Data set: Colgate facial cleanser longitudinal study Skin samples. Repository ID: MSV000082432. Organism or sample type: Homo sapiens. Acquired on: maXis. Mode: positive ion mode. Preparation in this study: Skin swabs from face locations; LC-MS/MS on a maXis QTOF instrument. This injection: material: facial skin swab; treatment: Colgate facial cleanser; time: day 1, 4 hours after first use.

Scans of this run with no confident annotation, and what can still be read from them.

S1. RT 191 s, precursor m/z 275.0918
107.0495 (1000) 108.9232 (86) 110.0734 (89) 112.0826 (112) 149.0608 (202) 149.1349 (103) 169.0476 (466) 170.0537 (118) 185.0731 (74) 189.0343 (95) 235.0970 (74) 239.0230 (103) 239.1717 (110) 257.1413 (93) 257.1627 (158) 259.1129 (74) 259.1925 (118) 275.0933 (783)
Tentatively phloretin, O=C(CCc1ccc(O)cc1)c1c(O)cc(O)cc1O or a related isomer (C15H14O5, [M+H]+).

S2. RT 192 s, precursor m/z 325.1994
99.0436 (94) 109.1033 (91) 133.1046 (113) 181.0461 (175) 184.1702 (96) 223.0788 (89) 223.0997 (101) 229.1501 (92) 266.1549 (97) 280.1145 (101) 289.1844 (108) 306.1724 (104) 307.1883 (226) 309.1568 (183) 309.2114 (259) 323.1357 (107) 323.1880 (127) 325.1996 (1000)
Best ion formula, uncertain: C18H29O5+. The call may need more than this one scan.

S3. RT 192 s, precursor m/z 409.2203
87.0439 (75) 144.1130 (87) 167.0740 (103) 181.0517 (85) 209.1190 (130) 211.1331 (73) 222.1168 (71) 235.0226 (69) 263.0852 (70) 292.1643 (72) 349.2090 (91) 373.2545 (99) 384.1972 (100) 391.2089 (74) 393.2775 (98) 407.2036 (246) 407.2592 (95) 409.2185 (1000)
Precursor loses H2O to 391.2089. Low-mass fragments fit 87.0439 C4H7O2+.

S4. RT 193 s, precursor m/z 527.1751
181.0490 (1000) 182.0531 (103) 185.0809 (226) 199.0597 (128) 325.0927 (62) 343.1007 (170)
Tentatively COc1cc(C(=O)OCC2OC(Oc3cc(OC)c(OC)c(OC)c3)C(O)C(O)C2O)cc(OC)c1O or a related isomer (C24H30O13, [M+H]+). Class: Tannins.
Peaks:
  181.0490 C9H9O4+
  185.0809 C9H13O4+
  199.0597 C9H11O5+
  325.0927 C15H17O8+
  343.1007 C15H19O9+
Structure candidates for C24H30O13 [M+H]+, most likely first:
  COc1cc(C(=O)OCC2OC(Oc3cc(OC)c(OC)c(OC)c3)C(O)C(O)C2O)cc(OC)c1O, p=0.12
  COc1cc(OC)c(OC2OC(COC(=O)c3cc(OC)c(O)c(OC)c3)C(O)C(O)C2O)c(OC)c1 (in silico), p=0.04
  other, p=0.84

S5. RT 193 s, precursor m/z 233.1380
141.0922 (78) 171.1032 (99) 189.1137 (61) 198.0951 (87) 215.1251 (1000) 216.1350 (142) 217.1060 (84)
The ion is C11H21O5+. A better scan would help confirm this.

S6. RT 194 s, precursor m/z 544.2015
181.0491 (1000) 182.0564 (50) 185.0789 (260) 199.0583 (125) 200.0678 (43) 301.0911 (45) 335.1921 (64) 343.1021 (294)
C24H34NO13+; most likely C24H30O13 as [M+NH4]+. No structure assigned.
Peaks:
  181.0491 C9H9O4+
  199.0583 C9H11O5+
  301.0911 C13H17O8+
  343.1021 C15H19O9+
Structure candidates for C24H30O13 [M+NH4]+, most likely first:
  COc1cc(C(=O)OCC2OC(Oc3cc(OC)c(OC)c(OC)c3)C(O)C(O)C2O)cc(OC)c1O, p=0.20
  other, p=0.80

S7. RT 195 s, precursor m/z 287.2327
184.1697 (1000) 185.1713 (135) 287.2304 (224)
[M+H]+ of C15H30N2O3, probably carboxymethyl-dimethyl-[3-(octanoylamino)propyl]azanium, CCCCCCCC(=O)NCCC[N+](C)(C)CC(=O)[O-]. A better scan would help confirm this.
Peaks:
  184.1697 C11H22NO+ (piece *CCCNC(=O)CCCCCCC)
  287.2304 precursor
Structure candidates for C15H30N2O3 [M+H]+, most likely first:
  carboxymethyl-dimethyl-[3-(octanoylamino)propyl]azanium, CCCCCCCC(=O)NCCC[N+](C)(C)CC(=O)[O-], p=0.73
  other, p=0.27

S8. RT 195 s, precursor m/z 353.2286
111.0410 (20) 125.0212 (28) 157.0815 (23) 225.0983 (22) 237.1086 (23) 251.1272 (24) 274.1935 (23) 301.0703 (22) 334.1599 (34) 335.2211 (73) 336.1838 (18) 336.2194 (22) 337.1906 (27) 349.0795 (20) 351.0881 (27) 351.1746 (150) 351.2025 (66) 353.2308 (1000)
Best ion formula, uncertain: C20H33O5+. A better scan would help confirm this.

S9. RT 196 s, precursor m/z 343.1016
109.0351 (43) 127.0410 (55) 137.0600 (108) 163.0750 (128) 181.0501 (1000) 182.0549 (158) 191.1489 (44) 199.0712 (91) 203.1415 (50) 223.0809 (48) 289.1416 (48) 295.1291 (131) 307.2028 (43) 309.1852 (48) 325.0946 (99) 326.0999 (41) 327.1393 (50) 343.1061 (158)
Best ion formula, uncertain: C15H19O9+.
Peaks:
  137.0600 C8H9O2+
  163.0750 C10H11O2+
  181.0501 C9H9O4+
  223.0809 C8H15O7+

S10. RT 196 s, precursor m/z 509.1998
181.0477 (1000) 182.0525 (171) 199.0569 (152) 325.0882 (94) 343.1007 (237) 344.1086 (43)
Best ion formula, uncertain: C25H33O11+. A better scan would help confirm this. Some main peaks are unassigned, so the spectrum may be mixed.

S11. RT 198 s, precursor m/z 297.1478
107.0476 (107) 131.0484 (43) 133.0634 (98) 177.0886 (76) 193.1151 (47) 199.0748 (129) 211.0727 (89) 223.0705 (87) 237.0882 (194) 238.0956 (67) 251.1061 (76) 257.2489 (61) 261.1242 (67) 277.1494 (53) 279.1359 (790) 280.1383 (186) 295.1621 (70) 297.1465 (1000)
C19H21O3+; most likely C19H20O3 as [M+H]+. No structure assigned.
Peaks:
  131.0484 C9H7O+
  133.0634 C9H9O+
  199.0748 C13H11O2+ (C6H10O lost)
  251.1061 C17H15O2+ (C2H6O lost)
  279.1359 C19H19O2+ (H2O lost)
  297.1465 precursor
Structure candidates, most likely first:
  Cryptotanshinone, CC1COC2=C1C(=O)C(=O)c1c2ccc2c1CCCC2(C)C as [M+H]+, p=0.25
  Oc1ccc2cc1-c1cc(ccc1O)CCC(O)CC(O)CC2 as [M+H-H2O]+, p=0.04
  C=C1CCC(O)C(C)(C)C1c1ccc2c(c1)C(=O)C=CC2=O as [M+H]+, p=0.04
  other, p=0.67

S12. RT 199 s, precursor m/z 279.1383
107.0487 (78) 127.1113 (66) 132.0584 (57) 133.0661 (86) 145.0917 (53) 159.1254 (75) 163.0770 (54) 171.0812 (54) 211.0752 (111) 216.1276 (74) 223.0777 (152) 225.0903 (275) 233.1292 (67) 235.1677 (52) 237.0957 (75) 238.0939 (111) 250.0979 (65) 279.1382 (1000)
Best ion formula, uncertain: C19H19O2+.

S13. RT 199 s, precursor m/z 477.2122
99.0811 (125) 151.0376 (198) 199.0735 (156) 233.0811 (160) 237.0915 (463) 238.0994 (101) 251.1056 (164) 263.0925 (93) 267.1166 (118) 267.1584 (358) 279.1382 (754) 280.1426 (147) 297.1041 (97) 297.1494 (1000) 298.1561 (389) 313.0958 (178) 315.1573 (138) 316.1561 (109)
Best ion formula, uncertain: C25H33O9+.
Peaks:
  99.0811 C6H11O+
  151.0376 C8H7O3+
  199.0735 C13H11O2+
  233.0811 C13H13O4+
  237.0915 C16H13O2+
  251.1056 C17H15O2+
  263.0925 C14H15O5+
  267.1584 C15H23O4+
  279.1382 C19H19O2+
  297.1494 C19H21O3+
  315.1573 C19H23O4+

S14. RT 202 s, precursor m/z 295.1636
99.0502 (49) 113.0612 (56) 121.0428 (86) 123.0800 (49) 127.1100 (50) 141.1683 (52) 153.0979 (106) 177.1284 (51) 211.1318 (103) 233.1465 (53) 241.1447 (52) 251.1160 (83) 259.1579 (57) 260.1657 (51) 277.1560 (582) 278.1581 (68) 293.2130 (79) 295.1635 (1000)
C15H23N2O4+; most likely C15H22N2O4 as [M+H]+. No structure assigned. A better scan would help confirm this.
Peaks:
  123.0800 C8H11O+
  177.1284 C12H17O+
  211.1318 C12H19O3+ (C3H4N2O lost)
  241.1447 C13H21O4+ (C2H2N2 lost)
  277.1560 C15H21N2O3+ (H2O lost)
  295.1635 precursor
Structure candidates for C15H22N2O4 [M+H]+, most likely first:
  O=C1C=CC(O)C2C3CCC[N+]4([O-])CCCC(O)(CN12)C34, p=0.10
  other, p=0.90

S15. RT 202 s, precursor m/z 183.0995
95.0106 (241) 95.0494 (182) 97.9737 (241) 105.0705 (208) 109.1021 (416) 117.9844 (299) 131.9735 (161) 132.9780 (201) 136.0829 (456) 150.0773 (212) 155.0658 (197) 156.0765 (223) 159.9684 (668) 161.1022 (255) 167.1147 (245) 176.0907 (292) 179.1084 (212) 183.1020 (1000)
Best ion formula, uncertain: C10H15O3+. A better scan would help confirm this. Some main peaks are unassigned, so the spectrum may be mixed.

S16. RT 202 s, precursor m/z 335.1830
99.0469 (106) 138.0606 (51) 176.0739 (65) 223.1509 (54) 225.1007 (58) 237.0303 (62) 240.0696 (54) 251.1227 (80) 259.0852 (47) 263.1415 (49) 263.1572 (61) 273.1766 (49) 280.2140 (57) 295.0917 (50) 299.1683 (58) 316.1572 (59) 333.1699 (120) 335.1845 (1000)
Best ion formula, uncertain: C19H27O5+. A better scan would help confirm this.

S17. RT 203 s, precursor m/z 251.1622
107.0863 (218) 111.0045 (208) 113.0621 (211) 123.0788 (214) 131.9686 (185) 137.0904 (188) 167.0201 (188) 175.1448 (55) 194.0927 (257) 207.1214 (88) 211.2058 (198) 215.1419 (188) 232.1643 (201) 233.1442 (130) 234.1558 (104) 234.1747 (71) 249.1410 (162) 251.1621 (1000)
Best ion formula, uncertain: C15H23O3+. A better scan would help confirm this.

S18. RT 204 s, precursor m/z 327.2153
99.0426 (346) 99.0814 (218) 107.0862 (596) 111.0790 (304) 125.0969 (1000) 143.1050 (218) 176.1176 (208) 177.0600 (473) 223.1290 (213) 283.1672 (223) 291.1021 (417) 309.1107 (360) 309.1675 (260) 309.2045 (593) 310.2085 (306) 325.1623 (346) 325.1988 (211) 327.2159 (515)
Best ion formula, uncertain: C18H31O5+. Some main peaks are unassigned, so the spectrum may be mixed.

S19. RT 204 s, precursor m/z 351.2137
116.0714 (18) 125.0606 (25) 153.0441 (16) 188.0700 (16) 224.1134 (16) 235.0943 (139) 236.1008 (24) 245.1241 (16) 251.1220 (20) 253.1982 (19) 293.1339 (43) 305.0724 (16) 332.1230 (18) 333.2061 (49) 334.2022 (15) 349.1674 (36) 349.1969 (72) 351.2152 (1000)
Best ion formula, uncertain: C20H31O5+. A better scan would help confirm this.

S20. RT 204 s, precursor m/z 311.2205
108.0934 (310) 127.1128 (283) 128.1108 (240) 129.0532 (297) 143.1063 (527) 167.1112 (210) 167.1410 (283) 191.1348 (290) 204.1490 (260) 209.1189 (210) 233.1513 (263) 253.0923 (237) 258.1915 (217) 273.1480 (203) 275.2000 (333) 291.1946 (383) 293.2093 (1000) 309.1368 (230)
C18H31O4+; most likely C18H30O4 as [M+H]+. No structure assigned.

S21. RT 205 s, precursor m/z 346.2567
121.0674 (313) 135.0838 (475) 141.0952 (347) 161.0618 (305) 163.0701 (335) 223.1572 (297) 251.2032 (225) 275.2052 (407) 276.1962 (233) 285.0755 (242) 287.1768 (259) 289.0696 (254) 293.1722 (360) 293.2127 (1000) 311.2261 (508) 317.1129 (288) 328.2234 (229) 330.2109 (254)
Best ion formula, uncertain: C18H36NO5+. A better scan would help confirm this. Some main peaks are unassigned, so the spectrum may be mixed.

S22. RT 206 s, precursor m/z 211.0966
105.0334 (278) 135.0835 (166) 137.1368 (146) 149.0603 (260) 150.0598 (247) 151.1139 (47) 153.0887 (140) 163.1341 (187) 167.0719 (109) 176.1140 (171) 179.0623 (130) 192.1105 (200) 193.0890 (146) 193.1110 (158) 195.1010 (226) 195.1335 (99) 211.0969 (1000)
Best ion formula, uncertain: C11H15O4+.

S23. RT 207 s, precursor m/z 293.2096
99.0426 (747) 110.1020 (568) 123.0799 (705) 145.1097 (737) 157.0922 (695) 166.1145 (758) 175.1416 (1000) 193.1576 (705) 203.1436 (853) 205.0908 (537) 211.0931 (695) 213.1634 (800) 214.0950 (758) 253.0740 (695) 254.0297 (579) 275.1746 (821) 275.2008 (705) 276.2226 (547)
Precursor loses H2O to 275.2008.

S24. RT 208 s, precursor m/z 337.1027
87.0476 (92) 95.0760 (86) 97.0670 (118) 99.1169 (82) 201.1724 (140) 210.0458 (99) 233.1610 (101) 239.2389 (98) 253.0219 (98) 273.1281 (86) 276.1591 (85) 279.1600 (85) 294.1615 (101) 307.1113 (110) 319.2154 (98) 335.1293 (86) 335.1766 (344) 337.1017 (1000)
Best ion formula, uncertain: C18H18NaO5+. This ion alone may not settle the call.

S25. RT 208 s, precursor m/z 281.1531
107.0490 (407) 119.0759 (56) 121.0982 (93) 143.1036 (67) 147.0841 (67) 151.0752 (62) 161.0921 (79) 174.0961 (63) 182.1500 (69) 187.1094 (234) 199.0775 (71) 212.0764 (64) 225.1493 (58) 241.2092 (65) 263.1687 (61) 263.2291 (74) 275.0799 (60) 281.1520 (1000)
Best ion formula, uncertain: C19H21O2+.
